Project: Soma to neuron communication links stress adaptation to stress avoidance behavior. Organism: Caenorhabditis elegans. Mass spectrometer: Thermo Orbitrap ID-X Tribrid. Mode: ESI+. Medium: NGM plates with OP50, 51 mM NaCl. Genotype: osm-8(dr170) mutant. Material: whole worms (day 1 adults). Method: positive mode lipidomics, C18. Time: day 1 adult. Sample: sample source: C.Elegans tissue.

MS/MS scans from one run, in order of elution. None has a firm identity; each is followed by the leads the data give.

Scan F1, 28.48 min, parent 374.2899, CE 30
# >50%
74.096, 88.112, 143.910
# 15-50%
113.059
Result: Tentative composition C20H40NO5+. Estimated probability 0.66. The spectrum may be mixed.

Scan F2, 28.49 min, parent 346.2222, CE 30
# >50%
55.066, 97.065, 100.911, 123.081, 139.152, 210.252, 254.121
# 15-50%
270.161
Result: Tentative composition C17H32NO6+. Some main peaks are unassigned, so the spectrum may be mixed.

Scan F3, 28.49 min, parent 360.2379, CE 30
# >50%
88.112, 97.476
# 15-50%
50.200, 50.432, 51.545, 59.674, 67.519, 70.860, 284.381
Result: Tentative composition C18H34NO6+. This scan alone may not settle the call. Some main peaks are unassigned, so the spectrum may be mixed. The spectrum may be mixed.

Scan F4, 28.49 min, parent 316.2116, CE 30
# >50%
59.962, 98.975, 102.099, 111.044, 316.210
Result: Tentative composition C16H30NO5+. This scan alone may not settle the call. Some main peaks are unassigned, so the spectrum may be mixed. The spectrum may be mixed.

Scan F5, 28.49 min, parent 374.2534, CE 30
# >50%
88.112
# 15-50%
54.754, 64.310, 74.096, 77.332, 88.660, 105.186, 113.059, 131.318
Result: Tentative composition C19H36NO6+. Some main peaks are unassigned, so the spectrum may be mixed. The spectrum may be mixed.

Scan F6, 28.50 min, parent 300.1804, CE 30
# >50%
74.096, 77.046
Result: Tentative composition C15H26NO5+. This scan alone may not settle the call. Estimated probability 0.71.

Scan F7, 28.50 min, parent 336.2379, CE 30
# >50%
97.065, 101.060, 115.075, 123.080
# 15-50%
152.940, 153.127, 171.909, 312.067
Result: Tentative composition C16H34NO6+. Estimated probability 0.88. The spectrum may be mixed.

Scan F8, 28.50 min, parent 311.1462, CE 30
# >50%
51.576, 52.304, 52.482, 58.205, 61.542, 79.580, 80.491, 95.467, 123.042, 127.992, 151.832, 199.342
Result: Tentative composition C14H24NaO6+. Another ion of the same compound would help confirm this. Some main peaks are unassigned, so the spectrum may be mixed. The spectrum may be mixed.

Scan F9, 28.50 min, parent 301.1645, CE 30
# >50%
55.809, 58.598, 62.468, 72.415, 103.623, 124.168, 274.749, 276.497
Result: Tentative composition C15H25O6+. Another ion of the same compound would help confirm this. Some main peaks are unassigned, so the spectrum may be mixed.

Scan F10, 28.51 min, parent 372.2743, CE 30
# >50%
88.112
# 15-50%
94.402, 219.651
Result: Ion formula C20H38NO5+; adduct and structure open. This scan alone may not settle the call. Estimated probability 0.97. The spectrum may be mixed.

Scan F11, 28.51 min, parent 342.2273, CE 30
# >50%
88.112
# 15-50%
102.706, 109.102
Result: Ion formula C18H32NO5+; adduct and structure open. Another ion of the same compound would help confirm this. Estimated probability 0.90. The spectrum may be mixed.

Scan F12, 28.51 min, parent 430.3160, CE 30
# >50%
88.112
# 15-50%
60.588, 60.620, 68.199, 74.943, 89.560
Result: Tentative composition C23H44NO6+. This scan alone may not settle the call. Some main peaks are unassigned, so the spectrum may be mixed. The spectrum may be mixed.

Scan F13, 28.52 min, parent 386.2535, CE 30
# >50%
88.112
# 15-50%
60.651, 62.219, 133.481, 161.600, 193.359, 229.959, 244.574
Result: Ion formula C20H36NO6+; adduct and structure open. This scan alone may not settle the call. Some main peaks are unassigned, so the spectrum may be mixed. The spectrum may be mixed.

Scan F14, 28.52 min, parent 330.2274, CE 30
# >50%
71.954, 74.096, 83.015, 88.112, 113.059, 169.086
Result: Ion formula C17H32NO5+; adduct and structure open. This scan alone may not settle the call. Estimated probability 0.98. The spectrum may be mixed.
Possible structures for C17H28O5 [M+NH4]+ (probability): Arteether, CCOC1OC2OC3(C)CCC4C(C)CCC(C1C)C24OO3 0.23; not listed 0.77

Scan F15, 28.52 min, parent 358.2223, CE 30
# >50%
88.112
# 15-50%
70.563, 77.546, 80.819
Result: Tentative composition C18H32NO6+. Another ion of the same compound would help confirm this. Some main peaks are unassigned, so the spectrum may be mixed. The spectrum may be mixed.
